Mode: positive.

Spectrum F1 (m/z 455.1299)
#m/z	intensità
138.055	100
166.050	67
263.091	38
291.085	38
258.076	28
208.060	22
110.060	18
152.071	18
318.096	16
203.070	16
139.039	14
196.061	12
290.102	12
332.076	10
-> Tentative formulas, best first: C19H23N2O11+, score 0.52. Top candidate: [M+H]+ of C19H22N2O11. Under C19H23N2O11+: peaks explained: 332.076 C16H14NO7+, 318.096 C16H16NO6+, 291.085 C15H15O6+, 290.102 C15H16NO5+, 263.091 C14H15O5+, 258.076 C14H12NO4+, 208.060 C10H10NO4+, 203.070 C12H11O3+, 196.061 C9H10NO4+, 166.050 C8H8NO3+, 152.071 C8H10NO2+, 139.039 C7H7O3+, 138.055 C7H8NO2+, 110.060 C6H8NO+. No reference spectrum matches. tR 0.9 min.

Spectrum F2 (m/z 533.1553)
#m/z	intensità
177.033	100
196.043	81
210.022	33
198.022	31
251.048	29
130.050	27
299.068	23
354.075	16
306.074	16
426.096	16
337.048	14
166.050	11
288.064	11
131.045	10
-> C20H29N4O11S+; most likely C20H28N4O11S as [M+H]+. No structure assigned. Likely class: Carboxylic acids and derivatives. tR 0.9 min.
Assigned peaks: 130.050 C5H8NO3+ | 131.045 C4H7N2O3+ | 166.050 C8H8NO3+ | 196.043 C9H10NO2S+ | 198.022 C8H8NO3S+ | 210.022 C9H8NO3S+ | 299.068 C12H15N2O5S+ | 306.074 C10H16N3O6S+ | 354.075 C14H16N3O6S+ | 426.096 C17H20N3O8S+

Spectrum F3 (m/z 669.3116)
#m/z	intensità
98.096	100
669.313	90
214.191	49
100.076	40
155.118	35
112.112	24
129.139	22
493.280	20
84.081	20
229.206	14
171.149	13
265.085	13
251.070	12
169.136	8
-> C34H45N4O10+; most likely C34H44N4O10 as [M+H]+. No structure assigned. tR 0.6 min.
Assigned peaks: 84.081 C5H10N+ | 98.096 C6H12N+ | 100.076 C5H10NO+ | 112.112 C7H14N+ | 129.139 C7H17N2+ | 155.118 C8H15N2O+ | 171.149 C9H19N2O+ | 214.191 C11H24N3O+ | 251.070 C16H11O3+ | 265.085 C17H13O3+ | 669.313 C34H45N4O10+ (precursor)

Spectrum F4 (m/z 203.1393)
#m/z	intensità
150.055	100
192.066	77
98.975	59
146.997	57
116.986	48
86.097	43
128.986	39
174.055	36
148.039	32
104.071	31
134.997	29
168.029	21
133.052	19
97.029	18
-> Composition C9H19N2O3+; not identified further. This scan alone may not settle the call. Some main peaks are unassigned, so the spectrum may be mixed. tR 0.6 min.

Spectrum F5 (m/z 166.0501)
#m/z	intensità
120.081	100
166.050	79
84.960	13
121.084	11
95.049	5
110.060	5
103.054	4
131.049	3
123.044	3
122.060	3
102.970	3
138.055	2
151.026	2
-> Tentative composition C8H8NO3+. This scan alone may not settle the call. Some main peaks are unassigned, so the spectrum may be mixed. tR 0.6 min.

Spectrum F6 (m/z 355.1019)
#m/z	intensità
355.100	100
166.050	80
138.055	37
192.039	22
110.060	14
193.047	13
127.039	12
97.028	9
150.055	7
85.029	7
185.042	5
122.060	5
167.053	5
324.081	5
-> C14H20NaO9+; most likely C14H20O9 as [M+Na]+. No structure assigned. tR 0.6 min.

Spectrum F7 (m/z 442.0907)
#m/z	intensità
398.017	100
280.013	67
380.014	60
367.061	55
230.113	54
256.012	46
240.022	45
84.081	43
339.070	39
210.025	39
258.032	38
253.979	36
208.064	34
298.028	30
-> By mass alone: 84.081 C5H10N+. Possible markers: 84.081 (lysine or pipecolate immonium). No formula scored well. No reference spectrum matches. tR 0.8 min.

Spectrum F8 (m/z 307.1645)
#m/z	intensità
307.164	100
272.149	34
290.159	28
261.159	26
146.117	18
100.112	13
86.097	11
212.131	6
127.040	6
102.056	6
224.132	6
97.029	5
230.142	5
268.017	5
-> Tentative composition C16H23N2O4+. This scan alone may not settle the call. tR 0.9 min.
Assigned peaks: 86.097 C5H12N+ | 100.112 C6H14N+ | 146.117 C7H16NO2+ | 212.131 C14H16N2+• | 224.132 C15H16N2+• | 230.142 C14H18N2O+• | 261.159 C15H21N2O2+ (CH2O2 lost) | 307.164 C16H23N2O4+ (precursor)

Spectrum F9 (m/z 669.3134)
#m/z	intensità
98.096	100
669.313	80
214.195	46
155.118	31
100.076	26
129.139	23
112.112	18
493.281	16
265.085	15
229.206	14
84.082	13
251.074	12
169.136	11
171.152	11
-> C34H45N4O10+; most likely C34H44N4O10 as [M+H]+. No structure assigned. tR 0.8 min.
Assigned peaks: 84.082 C5H10N+ | 98.096 C6H12N+ | 100.076 C5H10NO+ | 112.112 C7H14N+ | 129.139 C7H17N2+ | 155.118 C8H15N2O+ | 265.085 C17H13O3+ | 493.281 C28H37N4O4+ | 669.313 C34H45N4O10+ (precursor)

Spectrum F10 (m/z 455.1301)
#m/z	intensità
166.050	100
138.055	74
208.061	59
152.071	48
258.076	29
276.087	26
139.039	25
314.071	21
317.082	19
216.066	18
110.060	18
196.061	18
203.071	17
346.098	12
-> Tentative composition C19H23N2O11+. tR 0.6 min.
Assigned peaks: 110.060 C6H8NO+ | 138.055 C7H8NO2+ | 139.039 C7H7O3+ | 152.071 C8H10NO2+ | 166.050 C8H8NO3+ | 196.061 C9H10NO4+ | 203.071 C12H11O3+ | 208.061 C10H10NO4+ | 216.066 C12H10NO3+ | 258.076 C14H12NO4+ | 276.087 C14H14NO5+ | 314.071 C9H16NO11+ | 317.082 C8H17N2O11+

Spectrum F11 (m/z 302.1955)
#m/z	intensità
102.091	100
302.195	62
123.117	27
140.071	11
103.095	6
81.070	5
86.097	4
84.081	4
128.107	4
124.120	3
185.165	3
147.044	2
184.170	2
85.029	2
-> Tentatively CC1(C)CC(OC(=O)CCC(=O)O)CC(C)(C)N1CCO (C15H27NO5, [M+H]+). tR 0.8 min.
Chance of each structure for C15H27NO5 [M+H]+: CC1(C)CC(OC(=O)CCC(=O)O)CC(C)(C)N1CCO 0.64 | CC1(C)CC(O)CC(C)(C)N1CCOC(=O)CCC(=O)O 0.05 | CCON1C(C)(C)CC(OC(=O)CCC(=O)O)CC1(C)C 0.04 | CC(O)N1C(C)(C)CC(OC(=O)CCC(=O)O)CC1(C)C 0.03 | none of these 0.24
Assigned peaks: 81.070 C6H9+ | 86.097 C5H12N+ | 102.091 C5H12NO+ | 123.117 C9H15+ | 140.071 C7H10NO2+ | 302.195 C15H28NO5+ (precursor)

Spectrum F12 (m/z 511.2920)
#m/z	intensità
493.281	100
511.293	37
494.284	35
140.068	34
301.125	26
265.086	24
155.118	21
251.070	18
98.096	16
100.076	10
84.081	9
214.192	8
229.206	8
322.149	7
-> C28H39N4O5+; most likely C28H38N4O5 as [M+H]+. No structure assigned. This scan alone may not settle the call. tR 0.6 min.
Assigned peaks: 84.081 C5H10N+ | 98.096 C6H12N+ | 100.076 C5H10NO+ | 155.118 C8H15N2O+ | 214.192 C11H24N3O+ | 251.070 C16H11O3+ | 265.086 C17H13O3+ | 493.281 C28H37N4O4+ (H2O lost) | 511.293 C28H39N4O5+ (precursor)

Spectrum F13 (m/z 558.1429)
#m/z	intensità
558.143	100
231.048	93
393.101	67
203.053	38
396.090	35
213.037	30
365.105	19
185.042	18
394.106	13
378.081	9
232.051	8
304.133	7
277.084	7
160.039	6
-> C21H29NNaO15+; most likely C21H29NO15 as [M+Na]+. No structure assigned. tR 0.6 min.
Assigned peaks: 160.039 C9H6NO2+ | 185.042 C6H10NaO5+ | 203.053 C6H12NaO6+ | 213.037 C7H10NaO6+ | 231.048 C7H12NaO7+ | 304.133 C20H18NO2+ | 365.105 C12H22NaO11+ | 378.081 C15H17NNaO9+ | 396.090 C15H19NNaO10+ | 558.143 C21H29NNaO15+ (precursor)

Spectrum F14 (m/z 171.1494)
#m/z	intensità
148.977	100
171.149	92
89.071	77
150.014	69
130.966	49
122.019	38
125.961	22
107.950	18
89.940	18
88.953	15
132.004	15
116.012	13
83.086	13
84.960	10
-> Tentative composition C9H19N2O+. This scan alone may not settle the call. Some main peaks are unassigned, so the spectrum may be mixed. tR 0.9 min.

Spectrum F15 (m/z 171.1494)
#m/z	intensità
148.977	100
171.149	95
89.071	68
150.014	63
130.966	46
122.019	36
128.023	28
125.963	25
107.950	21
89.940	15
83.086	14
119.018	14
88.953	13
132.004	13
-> Tentative composition C9H19N2O+. This scan alone may not settle the call. Some main peaks are unassigned, so the spectrum may be mixed. tR 0.8 min.

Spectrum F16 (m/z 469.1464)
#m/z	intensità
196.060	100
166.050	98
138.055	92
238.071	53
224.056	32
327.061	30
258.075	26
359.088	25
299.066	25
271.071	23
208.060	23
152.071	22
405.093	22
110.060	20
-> By mass alone: 152.071 C8H10NO2+, 110.060 C6H8NO+. No formula scored well. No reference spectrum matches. tR 0.9 min.

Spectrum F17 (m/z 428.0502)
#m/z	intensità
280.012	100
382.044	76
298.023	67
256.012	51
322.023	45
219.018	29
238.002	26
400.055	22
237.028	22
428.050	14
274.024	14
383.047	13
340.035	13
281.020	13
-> Reads as metal adduct ion. tR 0.9 min.

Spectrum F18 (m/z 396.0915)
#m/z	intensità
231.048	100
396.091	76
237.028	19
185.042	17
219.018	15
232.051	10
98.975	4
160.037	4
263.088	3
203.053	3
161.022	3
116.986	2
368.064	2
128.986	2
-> Likely DIMBOA + O-Hex, COc1ccc2c(c1)OC(OC1OC(CO)C(O)C(O)C1O)C(=O)N2O or a close isomer (C15H19NO10, [M+Na]+). Likely class: Organooxygen compounds. tR 0.5 min.
Chance of each structure for C15H19NO10 [M+Na]+: DIMBOA + O-Hex, COc1ccc2c(c1)OC(OC1OC(CO)C(O)C(O)C1O)C(=O)N2O 0.85 | none of these 0.15
Assigned peaks: 185.042 C6H10NaO5+ | 231.048 C7H12NaO7+ | 237.028 C10H7NO6+• | 396.091 C15H19NNaO10+ (precursor)

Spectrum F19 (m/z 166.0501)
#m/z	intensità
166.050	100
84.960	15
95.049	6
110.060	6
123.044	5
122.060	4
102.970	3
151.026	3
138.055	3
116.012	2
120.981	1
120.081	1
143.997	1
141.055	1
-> Composition C8H8NO3+; not identified further. Possibly formed in the source. tR 0.9 min.
Assigned peaks: 95.049 C6H7O+ (C2HNO2 lost) | 110.060 C6H8NO+ (C2O2 lost) | 122.060 C7H8NO+ (CO2 lost) | 123.044 C7H7O2+ (HNCO lost) | 138.055 C7H8NO2+ (CO lost) | 151.026 C7H5NO3+• | 166.050 C8H8NO3+ (precursor)

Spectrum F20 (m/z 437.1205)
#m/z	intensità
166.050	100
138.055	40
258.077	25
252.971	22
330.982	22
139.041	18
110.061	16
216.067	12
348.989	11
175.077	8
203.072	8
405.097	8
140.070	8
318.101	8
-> No formula scored well. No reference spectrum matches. tR 0.8 min.

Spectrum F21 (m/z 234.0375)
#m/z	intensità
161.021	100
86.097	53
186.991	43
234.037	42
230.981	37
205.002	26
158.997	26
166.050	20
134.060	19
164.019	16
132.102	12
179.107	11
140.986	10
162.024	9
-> Composition C9H9NNaO5+; not identified further. This ion alone may not settle the call. tR 0.7 min.

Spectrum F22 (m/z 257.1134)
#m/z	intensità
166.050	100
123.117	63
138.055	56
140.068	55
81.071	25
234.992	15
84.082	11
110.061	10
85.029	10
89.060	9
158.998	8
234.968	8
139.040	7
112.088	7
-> Tentative composition C11H17N2O5+. tR 0.9 min.
Assigned peaks: 81.071 C6H9+ | 84.082 C5H10N+ | 85.029 C4H5O2+ | 89.060 C4H9O2+ | 110.061 C6H8NO+ | 123.117 C9H15+ | 138.055 C7H8NO2+ | 166.050 C8H8NO3+ (C3H9NO2 lost)

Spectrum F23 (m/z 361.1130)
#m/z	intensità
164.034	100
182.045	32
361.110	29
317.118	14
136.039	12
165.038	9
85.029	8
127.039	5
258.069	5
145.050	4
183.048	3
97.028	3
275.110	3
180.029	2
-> Tentative composition C13H22NaO10+. This scan alone may not settle the call. Some main peaks are unassigned, so the spectrum may be mixed. tR 0.7 min.

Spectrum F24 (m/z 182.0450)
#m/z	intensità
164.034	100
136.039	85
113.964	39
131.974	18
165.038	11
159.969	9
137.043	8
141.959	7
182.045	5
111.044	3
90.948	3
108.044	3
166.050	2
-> Likely DIBOA, O=C1C(O)Oc2ccccc2N1O or a close isomer (C8H7NO4, [M+H]+). tR 0.9 min.
Chance of each structure for C8H7NO4 [M+H]+: DIBOA, O=C1C(O)Oc2ccccc2N1O 0.47 | O=C1Nc2ccc(O)cc2OC1O 0.04 | none of these 0.49
Assigned peaks: 136.039 C7H6NO2+ (CH2O2 lost) | 164.034 C8H6NO3+ (H2O lost) | 182.045 C8H8NO4+ (precursor)

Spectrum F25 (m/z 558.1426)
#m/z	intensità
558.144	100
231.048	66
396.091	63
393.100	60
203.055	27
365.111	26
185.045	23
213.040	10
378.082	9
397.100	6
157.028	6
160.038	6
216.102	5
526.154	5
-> C21H29NNaO15+; most likely C21H29NO15 as [M+Na]+. No structure assigned. tR 0.8 min.
Assigned peaks: 185.045 C8H9O5+ | 203.055 C8H11O6+ | 213.040 C9H9O6+ | 216.102 C13H14NO2+ | 231.048 C7H12NaO7+ | 365.111 C17H19NO8+• | 393.100 C13H22NaO12+ | 396.091 C15H19NNaO10+ | 558.144 C21H29NNaO15+ (precursor)

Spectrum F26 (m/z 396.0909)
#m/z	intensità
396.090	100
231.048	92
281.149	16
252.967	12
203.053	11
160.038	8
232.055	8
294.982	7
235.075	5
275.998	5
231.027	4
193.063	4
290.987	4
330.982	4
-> Likely DIMBOA + O-Hex, COc1ccc2c(c1)OC(OC1OC(CO)C(O)C(O)C1O)C(=O)N2O or a close isomer (C15H19NO10, [M+Na]+). This scan alone may not settle the call. tR 0.7 min.
Chance of each structure for C15H19NO10 [M+Na]+: DIMBOA + O-Hex, COc1ccc2c(c1)OC(OC1OC(CO)C(O)C(O)C1O)C(=O)N2O 0.75 | none of these 0.25
Assigned peaks: 160.038 C7H7NNaO2+ | 193.063 C12H10NaO+ | 203.053 C6H12NaO6+ | 231.027 C10H8NaO5+ | 231.048 C7H12NaO7+ | 396.090 C15H19NNaO10+ (precursor)

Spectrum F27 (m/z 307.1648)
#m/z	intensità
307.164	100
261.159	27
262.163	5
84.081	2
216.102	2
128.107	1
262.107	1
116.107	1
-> Tentative composition C16H23N2O4+. This scan alone may not settle the call. tR 0.8 min.
Assigned peaks: 84.081 C5H10N+ | 128.107 C7H14NO+ | 216.102 C13H14NO2+ (C3H9NO2 lost) | 261.159 C15H21N2O2+ (CH2O2 lost) | 307.164 C16H23N2O4+ (precursor)

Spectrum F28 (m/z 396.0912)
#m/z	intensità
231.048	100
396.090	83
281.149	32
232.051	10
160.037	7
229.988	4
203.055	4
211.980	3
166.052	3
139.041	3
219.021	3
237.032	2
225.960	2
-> Likely DIMBOA + O-Hex, COc1ccc2c(c1)OC(OC1OC(CO)C(O)C(O)C1O)C(=O)N2O or a close isomer (C15H19NO10, [M+Na]+). This scan alone may not settle the call. tR 0.6 min.
Chance of each structure for C15H19NO10 [M+Na]+: DIMBOA + O-Hex, COc1ccc2c(c1)OC(OC1OC(CO)C(O)C(O)C1O)C(=O)N2O 0.78 | none of these 0.22
Assigned peaks: 160.037 C7H7NNaO2+ | 231.048 C7H12NaO7+ | 396.090 C15H19NNaO10+ (precursor)

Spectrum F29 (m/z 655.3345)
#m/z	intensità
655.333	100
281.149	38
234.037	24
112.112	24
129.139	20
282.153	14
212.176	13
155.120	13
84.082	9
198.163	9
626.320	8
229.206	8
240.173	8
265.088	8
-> C34H47N4O9+; most likely C34H46N4O9 as [M+H]+. No structure assigned. This scan alone may not settle the call. tR 0.6 min.
Assigned peaks: 84.082 C5H10N+ | 112.112 C7H14N+ | 129.139 C7H17N2+ | 212.176 C11H22N3O+ | 234.037 C6H8N3O7+ | 265.088 C20H11N+• | 281.149 C14H21N2O4+ | 655.333 C34H47N4O9+ (precursor)

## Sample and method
Organism or sample type: Zea mays with Bacillus subtilis
Instrument: Q-Exactive
Preparation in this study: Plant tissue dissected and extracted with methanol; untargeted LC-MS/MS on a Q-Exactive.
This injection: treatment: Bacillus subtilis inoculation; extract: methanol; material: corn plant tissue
Dataset: Corn-Bacillus Interaction V
